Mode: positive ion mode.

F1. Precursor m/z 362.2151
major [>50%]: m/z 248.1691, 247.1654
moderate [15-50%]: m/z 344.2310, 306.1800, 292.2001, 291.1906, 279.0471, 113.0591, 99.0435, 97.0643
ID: Ion formula probably C17H32NO7+. This spectrum alone may not be enough to confirm it. Retention time: 443 s.

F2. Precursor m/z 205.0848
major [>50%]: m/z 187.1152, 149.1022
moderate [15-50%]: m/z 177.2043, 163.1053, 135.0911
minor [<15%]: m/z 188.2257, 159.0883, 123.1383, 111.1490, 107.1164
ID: Ion formula probably C12H13O3+. This scan alone may not settle the call. Some main peaks are unassigned, so the spectrum may be mixed. Retention time: 533 s.

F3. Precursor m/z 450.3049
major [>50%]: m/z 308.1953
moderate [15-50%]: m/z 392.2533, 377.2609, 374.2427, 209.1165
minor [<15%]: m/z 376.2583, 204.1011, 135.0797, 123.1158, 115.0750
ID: Small ions: 123.1158 C9H15+, 115.0750 C6H11O2+. Retention time: 509 s.

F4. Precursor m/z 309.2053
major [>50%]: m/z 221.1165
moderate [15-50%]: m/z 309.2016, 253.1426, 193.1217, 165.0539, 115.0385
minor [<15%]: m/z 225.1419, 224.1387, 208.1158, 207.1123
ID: Likely formula C18H28O4 ([M+H]+, ion C18H29O4+). Retention time: 420 s.
Peak formulas, by exact mass: m/z 115.0385 C5H7O3+; m/z 165.0539 C9H9O3+; m/z 193.1217 C12H17O2+; m/z 221.1165 C13H17O3+ loss of C5H12O; m/z 224.1387 C13H20O3+•; m/z 253.1426 C14H21O4+ loss of C4H8; m/z 309.2016 C18H29O4+ (precursor)

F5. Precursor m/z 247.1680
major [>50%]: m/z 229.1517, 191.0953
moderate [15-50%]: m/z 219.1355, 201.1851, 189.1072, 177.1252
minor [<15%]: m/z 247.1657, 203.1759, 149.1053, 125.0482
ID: Composition C16H23O2+; not identified further. This scan alone may not settle the call. Some main peaks are unassigned, so the spectrum may be mixed. Retention time: 512 s.

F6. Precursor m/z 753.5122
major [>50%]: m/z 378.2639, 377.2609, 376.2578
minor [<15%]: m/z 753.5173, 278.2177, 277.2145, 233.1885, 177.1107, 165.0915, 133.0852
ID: The ion at 377.2609 would be the monomer if this is a proton-bound dimer. Formula candidates: C41H74N2O8P+ 0.11. Retention time: 489 s.

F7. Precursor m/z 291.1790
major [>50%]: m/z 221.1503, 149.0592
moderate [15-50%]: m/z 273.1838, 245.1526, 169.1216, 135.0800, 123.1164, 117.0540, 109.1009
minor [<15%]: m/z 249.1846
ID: Small ions: 135.0800 C9H11O+, 123.1164 C9H15+, 117.0540 C5H9O3+, 109.1009 C8H13+. Retention time: 516 s.

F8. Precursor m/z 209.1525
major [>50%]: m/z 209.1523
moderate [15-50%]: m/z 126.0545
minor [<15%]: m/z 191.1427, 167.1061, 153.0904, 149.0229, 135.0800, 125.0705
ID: Likely formula C13H20O2 ([M+H]+, ion C13H21O2+). Retention time: 501 s.

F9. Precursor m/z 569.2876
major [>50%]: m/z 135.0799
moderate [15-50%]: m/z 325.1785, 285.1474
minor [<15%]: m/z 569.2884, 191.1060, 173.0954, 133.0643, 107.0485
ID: [M+H]+ of C36H40O6; a weak lead is CC(C)(c1ccc(O)cc1)c1ccc(OCC(O)COc2ccc(C(C)(C)c3ccc(OCC4CO4)cc3)cc2)cc1 or something close to it. Class: Benzene and substituted derivatives. Retention time: 504 s.
Peak formulas, by exact mass: m/z 107.0485 C7H7O+; m/z 133.0643 C9H9O+; m/z 135.0799 C9H11O+; m/z 173.0954 C12H13O+; m/z 285.1474 C18H21O3+; m/z 325.1785 C21H25O3+; m/z 569.2884 C36H41O6+ (precursor)
Candidates for C36H40O6 [M+H]+, with the chance of each: CC1(C)c2ccc(cc2)OCC(O)COc2ccc(cc2)C(C)(C)c2ccc(cc2)OCC(O)COc2ccc1cc2 30%; CC(C)(c1ccc(O)cc1)c1ccc(OCC(O)COc2ccc(C(C)(C)c3ccc(OCC4CO4)cc3)cc2)cc1 25%; not listed 45%

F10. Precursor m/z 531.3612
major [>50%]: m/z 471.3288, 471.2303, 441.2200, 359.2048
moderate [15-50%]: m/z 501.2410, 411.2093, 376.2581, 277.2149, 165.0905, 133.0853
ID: No annotation. Retention time: 476 s.

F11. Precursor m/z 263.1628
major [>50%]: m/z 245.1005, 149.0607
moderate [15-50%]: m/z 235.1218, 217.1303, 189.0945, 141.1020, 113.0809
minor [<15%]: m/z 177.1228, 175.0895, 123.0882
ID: Composition C16H23O3+; not identified further. This scan alone may not settle the call. Some main peaks are unassigned, so the spectrum may be mixed. Retention time: 446 s.

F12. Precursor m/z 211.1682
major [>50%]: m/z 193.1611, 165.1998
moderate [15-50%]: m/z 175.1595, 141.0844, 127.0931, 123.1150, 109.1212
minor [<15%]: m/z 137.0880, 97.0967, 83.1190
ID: Ion formula probably C13H23O2+. Some main peaks are unassigned, so the spectrum may be mixed. Retention time: 417 s.

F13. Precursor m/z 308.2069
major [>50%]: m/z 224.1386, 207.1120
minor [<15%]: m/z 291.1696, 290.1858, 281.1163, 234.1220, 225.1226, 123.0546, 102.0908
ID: No confident match or formula. Retention time: 441 s.

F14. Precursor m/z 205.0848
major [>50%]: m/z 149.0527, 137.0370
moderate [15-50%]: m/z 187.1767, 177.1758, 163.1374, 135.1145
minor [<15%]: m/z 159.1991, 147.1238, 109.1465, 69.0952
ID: Ion formula probably C12H13O3+. This scan alone may not settle the call. Some main peaks are unassigned, so the spectrum may be mixed. Retention time: 469 s.

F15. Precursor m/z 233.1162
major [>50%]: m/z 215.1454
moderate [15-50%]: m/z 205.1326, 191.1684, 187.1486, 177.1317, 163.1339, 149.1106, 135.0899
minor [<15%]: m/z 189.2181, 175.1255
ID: Composition C14H17O3+; not identified further. This scan alone may not settle the call. Some main peaks are unassigned, so the spectrum may be mixed. Retention time: 438 s.

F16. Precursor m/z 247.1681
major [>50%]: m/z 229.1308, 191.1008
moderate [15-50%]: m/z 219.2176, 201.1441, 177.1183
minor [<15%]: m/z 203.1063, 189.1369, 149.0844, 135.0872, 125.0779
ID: Composition C16H23O2+; not identified further. This scan alone may not settle the call. Some main peaks are unassigned, so the spectrum may be mixed. Retention time: 449 s.

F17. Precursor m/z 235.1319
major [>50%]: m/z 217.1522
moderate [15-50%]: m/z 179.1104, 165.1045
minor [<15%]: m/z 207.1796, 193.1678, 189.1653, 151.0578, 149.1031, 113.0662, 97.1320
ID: Composition C14H19O3+; not identified further. This scan alone may not settle the call. Some main peaks are unassigned, so the spectrum may be mixed. Retention time: 507 s.

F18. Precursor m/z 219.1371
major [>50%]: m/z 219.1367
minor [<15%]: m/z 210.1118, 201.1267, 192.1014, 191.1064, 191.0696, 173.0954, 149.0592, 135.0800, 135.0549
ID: Likely formula C14H18O2 ([M+H]+, ion C14H19O2+). Retention time: 449 s.
Peak formulas, by exact mass: m/z 135.0800 C9H11O+ loss of C5H8O; m/z 149.0592 C9H9O2+ loss of C5H10; m/z 173.0954 C12H13O+ loss of C2H6O; m/z 191.1064 C12H15O2+ loss of C2H4; m/z 201.1267 C14H17O+ loss of H2O; m/z 219.1367 C14H19O2+ (precursor)

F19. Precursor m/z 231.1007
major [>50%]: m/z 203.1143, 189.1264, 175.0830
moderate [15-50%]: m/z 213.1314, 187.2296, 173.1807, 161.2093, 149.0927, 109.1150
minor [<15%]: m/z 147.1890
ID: Composition C14H15O3+; not identified further. This scan alone may not settle the call. Some main peaks are unassigned, so the spectrum may be mixed. Retention time: 450 s.

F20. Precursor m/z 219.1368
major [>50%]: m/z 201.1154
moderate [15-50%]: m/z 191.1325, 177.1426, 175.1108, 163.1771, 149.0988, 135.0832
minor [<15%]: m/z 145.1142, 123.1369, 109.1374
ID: Composition C14H19O2+; not identified further. This scan alone may not settle the call. Some main peaks are unassigned, so the spectrum may be mixed. Retention time: 516 s.

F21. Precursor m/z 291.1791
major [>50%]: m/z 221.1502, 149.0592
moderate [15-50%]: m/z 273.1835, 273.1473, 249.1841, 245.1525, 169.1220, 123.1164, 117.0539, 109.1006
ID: Small ions: 169.1220 C10H17O2+, 123.1164 C9H15+, 117.0539 C5H9O3+, 109.1006 C8H13+. Formula candidates: C15H23N4O2+ 0.12. Retention time: 455 s.

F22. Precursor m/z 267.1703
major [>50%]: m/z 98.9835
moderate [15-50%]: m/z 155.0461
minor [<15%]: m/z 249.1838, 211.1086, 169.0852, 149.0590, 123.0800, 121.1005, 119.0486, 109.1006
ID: Likely Tributyl phosphate, CCCCOP(=O)(OCCCC)OCCCC (C12H27O4P, [M+H]+). Class: Organic phosphoric acids and derivatives. Retention time: 473 s.
Peak formulas, by exact mass: m/z 98.9835 H4O4P+; m/z 155.0461 C4H12O4P+; m/z 211.1086 C8H20O4P+ from *OP(=O)(OCCCC)OCCCC
Candidates for C12H27O4P [M+H]+, with the chance of each: Tributyl phosphate, CCCCOP(=O)(OCCCC)OCCCC 88%; not listed 12%

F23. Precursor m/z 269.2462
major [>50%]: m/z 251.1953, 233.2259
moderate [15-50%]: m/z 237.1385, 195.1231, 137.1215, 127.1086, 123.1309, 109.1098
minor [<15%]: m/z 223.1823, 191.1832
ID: Ion formula probably C17H33O2+. Some main peaks are unassigned, so the spectrum may be mixed. Retention time: 471 s.

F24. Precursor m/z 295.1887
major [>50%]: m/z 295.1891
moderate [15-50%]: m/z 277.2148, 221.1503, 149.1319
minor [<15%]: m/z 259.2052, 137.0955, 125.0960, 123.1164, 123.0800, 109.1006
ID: Composition C17H27O4+; not identified further. Retention time: 415 s.
Peak formulas, by exact mass: m/z 109.1006 C8H13+; m/z 123.0800 C8H11O+; m/z 123.1164 C9H15+; m/z 125.0960 C8H13O+; m/z 137.0955 C9H13O+; m/z 149.1319 C11H17+; m/z 295.1891 C17H27O4+ (precursor)

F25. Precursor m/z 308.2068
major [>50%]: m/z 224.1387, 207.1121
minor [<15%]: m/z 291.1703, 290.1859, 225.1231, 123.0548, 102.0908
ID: Unknown. Retention time: 508 s.

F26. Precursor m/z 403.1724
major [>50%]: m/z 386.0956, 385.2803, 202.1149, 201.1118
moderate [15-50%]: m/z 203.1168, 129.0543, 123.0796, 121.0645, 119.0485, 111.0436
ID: Ion formula probably C22H27O7+. This scan alone may not settle the call. Retention time: 419 s.

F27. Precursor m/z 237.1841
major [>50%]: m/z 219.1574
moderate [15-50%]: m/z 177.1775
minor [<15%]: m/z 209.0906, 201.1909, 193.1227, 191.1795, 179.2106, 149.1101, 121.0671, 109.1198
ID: Composition C15H25O2+; not identified further. This scan alone may not settle the call. Some main peaks are unassigned, so the spectrum may be mixed. Retention time: 460 s.

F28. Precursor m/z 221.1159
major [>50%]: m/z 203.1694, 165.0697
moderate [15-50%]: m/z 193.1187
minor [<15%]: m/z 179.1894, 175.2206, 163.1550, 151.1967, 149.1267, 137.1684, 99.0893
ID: Ion formula probably C13H17O3+. Retention time: 489 s.

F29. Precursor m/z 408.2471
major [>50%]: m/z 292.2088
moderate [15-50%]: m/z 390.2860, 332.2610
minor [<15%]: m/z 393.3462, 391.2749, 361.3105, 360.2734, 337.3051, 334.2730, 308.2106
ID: Ion formula probably C21H34N3O5+. Another ion of the same compound would help confirm this. Some main peaks are unassigned, so the spectrum may be mixed. Retention time: 421 s.

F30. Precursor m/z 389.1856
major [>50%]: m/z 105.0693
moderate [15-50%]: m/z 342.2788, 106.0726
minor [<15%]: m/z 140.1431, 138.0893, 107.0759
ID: Small ions: 140.1431 C9H18N+, 105.0693 C8H9+. Retention time: 452 s.

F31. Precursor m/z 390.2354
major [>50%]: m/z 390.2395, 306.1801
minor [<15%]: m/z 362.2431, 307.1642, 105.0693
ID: Likely formula C21H31N3O4 ([M+H]+, ion C21H32N3O4+). Retention time: 418 s.
Peak formulas, by exact mass: m/z 306.1801 C16H24N3O3+ loss of C5H8O; m/z 390.2395 C21H32N3O4+ (precursor)

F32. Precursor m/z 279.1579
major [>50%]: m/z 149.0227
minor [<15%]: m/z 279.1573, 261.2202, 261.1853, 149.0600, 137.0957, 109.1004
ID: Likely formula C16H22O4 ([M+H]+, ion C16H23O4+). Class: Benzene and substituted derivatives. Retention time: 465 s.
Peak formulas, by exact mass: m/z 137.0957 C9H13O+; m/z 149.0227 C8H5O3+; m/z 279.1573 C16H23O4+ (precursor)
Candidates for C16H22O4 [M+H]+, with the chance of each: Dibutyl phthalate, CCCCOC(=O)c1ccccc1C(=O)OCCCC 30%; Diisobutyl phthalate, CC(C)COC(=O)c1ccccc1C(=O)OCC(C)C 7%; MEHP, CCCCC(CC)COC(=O)c1ccccc1C(=O)O 5%; not listed 58%

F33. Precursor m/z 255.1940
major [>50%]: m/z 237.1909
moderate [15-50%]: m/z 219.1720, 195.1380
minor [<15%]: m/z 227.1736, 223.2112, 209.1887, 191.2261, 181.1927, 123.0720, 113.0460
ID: Ion formula probably C15H27O3+. Some main peaks are unassigned, so the spectrum may be mixed. Retention time: 439 s.

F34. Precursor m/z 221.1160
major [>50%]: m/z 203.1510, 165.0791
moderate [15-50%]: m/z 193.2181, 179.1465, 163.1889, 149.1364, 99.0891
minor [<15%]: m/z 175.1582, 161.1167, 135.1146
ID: Ion formula probably C13H17O3+. This scan alone may not settle the call. Some main peaks are unassigned, so the spectrum may be mixed. Retention time: 427 s.

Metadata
Source: Homo sapiens
MS platform: LTQ Orbitrap Velos
Method: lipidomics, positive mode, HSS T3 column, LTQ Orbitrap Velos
Extract: MPLEx chloroform phase (lipids)
Time: 36 h
Treatment: icMERS-CoV infection
Material: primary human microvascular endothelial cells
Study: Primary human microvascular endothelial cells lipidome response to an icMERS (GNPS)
